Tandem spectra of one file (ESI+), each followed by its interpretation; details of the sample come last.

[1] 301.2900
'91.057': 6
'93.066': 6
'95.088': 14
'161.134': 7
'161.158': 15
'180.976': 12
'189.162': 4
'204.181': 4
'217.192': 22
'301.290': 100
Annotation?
Ion formula probably C22H37+. A better scan would help confirm this. RT 10.8 min.

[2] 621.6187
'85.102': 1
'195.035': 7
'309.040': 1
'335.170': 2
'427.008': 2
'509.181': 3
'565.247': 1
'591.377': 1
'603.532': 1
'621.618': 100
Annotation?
Fragments with one fitting formula: 85.102 C6H13+. RT 11.7 min.

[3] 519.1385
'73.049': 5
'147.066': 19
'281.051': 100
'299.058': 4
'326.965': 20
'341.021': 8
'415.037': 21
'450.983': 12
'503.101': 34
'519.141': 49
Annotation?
Likely siloxane background ion. RT 12.2 min.

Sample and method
Organism listed for the study: Homo sapiens/Rattus norvegicus
Sample: method: QTOF positive mode
Title: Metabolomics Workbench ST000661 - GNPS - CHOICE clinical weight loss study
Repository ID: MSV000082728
